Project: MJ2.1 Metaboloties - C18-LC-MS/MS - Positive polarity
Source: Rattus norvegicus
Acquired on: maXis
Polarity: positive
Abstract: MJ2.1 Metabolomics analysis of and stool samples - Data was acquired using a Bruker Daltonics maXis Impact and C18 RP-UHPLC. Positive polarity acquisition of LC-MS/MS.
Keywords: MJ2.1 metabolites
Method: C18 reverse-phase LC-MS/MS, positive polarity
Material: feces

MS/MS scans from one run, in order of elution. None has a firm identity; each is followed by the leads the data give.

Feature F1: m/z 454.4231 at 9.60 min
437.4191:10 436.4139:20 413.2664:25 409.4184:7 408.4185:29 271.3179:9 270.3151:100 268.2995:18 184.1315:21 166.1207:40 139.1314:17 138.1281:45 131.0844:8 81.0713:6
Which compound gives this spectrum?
[M+H]+ of C28H55NO3; a weak lead is 10-(octadecylamino)-10-oxodecanoic acid, CCCCCCCCCCCCCCCCCCNC(=O)CCCCCCCCC(=O)O or something close to it. A better scan would help confirm this. Confidence 0.66.
Ranked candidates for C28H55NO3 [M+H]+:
  0.66 10-(octadecylamino)-10-oxodecanoic acid, CCCCCCCCCCCCCCCCCCNC(=O)CCCCCCCCC(=O)O
  0.34 not listed

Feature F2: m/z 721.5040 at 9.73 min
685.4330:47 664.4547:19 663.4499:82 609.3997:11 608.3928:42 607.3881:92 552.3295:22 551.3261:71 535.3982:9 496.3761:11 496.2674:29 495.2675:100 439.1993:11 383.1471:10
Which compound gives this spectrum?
Tentative composition C44H70N2O4P+. This ion alone may not settle the call.

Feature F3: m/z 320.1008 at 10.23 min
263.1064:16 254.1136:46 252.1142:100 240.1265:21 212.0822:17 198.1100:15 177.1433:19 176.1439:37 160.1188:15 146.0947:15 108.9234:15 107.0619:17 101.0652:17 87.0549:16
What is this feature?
By mass alone: 87.0549 C3H7N2O+.

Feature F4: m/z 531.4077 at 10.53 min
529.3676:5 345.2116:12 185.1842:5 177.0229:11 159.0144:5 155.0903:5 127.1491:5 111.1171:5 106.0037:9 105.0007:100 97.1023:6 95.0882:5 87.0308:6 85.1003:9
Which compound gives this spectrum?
Fragments: 127.1491 C9H19+, 111.1171 C8H15+, 105.0007 C3H5O2S+, 85.1003 C6H13+. Likely CCCCCCCCCCCCOC(=O)CCSCCC(=O)OCCCCCCC(O)CCCCC or a close isomer (C30H58O5S, [M+H]+). Class: Carboxylic acids and derivatives. Confidence 0.76.
Ranked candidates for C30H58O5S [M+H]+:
  0.30 Didodecyl 3,3'-sulphinylbispropionate, CCCCCCCCCCCCOC(=O)CC[S+]([O-])CCC(=O)OCCCCCCCCCCCC
  0.06 CCCCCCCCCCCCOC(=O)CCSCCC(=O)OCCCCCCC(O)CCCCC
  0.64 not listed

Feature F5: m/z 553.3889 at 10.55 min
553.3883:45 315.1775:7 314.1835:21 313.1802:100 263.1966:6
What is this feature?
Tentative composition C30H58NaO5S+. Confidence 0.71.
Ranked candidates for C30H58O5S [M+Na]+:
  0.37 Didodecyl 3,3'-sulphinylbispropionate, CCCCCCCCCCCCOC(=O)CC[S+]([O-])CCC(=O)OCCCCCCCCCCCC
  0.63 not listed

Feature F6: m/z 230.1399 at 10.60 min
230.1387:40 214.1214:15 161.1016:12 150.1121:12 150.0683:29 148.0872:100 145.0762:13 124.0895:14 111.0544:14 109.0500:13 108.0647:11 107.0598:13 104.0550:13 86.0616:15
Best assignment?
Tentative composition C12H16N5+. This ion alone may not settle the call. Confidence 0.78.

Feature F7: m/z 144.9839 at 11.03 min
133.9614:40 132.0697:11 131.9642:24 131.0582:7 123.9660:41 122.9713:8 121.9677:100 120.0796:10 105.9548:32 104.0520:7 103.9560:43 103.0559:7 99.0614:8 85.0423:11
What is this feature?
Reads as inorganic or metal-containing ion. Confidence 0.80.
